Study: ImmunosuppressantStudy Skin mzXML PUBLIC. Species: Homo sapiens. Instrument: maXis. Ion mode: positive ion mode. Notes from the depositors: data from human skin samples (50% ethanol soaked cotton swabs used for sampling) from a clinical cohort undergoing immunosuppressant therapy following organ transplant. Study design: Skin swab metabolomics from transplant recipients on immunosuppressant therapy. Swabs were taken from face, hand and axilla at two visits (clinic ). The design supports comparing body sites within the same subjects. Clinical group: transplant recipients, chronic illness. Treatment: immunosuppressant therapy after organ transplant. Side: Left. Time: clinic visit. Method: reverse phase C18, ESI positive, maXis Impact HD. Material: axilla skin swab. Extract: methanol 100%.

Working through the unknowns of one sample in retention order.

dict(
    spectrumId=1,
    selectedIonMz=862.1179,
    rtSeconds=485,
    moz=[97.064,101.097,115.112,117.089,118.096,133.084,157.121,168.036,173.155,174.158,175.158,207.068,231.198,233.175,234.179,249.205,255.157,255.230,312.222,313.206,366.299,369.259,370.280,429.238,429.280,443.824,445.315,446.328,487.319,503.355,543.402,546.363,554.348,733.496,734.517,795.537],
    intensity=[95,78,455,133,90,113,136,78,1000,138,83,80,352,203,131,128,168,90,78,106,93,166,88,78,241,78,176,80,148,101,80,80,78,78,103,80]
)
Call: Small ions: 115.112 C7H15O+, 101.097 C6H13O+. Formula: undetermined. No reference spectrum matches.

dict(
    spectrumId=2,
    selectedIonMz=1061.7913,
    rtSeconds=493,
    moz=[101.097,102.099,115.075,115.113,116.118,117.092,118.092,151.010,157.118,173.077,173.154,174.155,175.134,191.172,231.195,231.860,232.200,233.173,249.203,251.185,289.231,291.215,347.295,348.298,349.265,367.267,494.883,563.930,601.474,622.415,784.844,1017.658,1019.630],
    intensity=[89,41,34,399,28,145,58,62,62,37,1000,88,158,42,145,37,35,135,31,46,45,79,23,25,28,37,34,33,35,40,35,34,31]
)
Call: Small ions: 115.113 C7H15O+, 101.097 C6H13O+. Formula: undetermined. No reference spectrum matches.

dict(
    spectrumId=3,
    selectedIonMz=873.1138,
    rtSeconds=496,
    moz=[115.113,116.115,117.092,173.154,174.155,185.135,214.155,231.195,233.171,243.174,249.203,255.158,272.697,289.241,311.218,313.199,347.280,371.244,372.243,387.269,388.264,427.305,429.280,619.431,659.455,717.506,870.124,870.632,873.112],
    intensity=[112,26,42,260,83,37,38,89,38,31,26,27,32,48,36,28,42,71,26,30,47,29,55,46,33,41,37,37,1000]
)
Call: Small ions: 117.092 C6H13O2+, 115.113 C7H15O+. Formula: undetermined. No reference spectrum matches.

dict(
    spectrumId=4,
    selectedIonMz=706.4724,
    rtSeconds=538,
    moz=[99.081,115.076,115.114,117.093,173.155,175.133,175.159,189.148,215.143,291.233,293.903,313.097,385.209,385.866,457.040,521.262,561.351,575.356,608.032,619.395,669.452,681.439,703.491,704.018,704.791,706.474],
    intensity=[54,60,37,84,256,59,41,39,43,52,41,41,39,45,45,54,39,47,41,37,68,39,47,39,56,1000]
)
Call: Small ions: 115.076 C6H11O2+, 99.081 C6H11O+. Formula: undetermined. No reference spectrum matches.
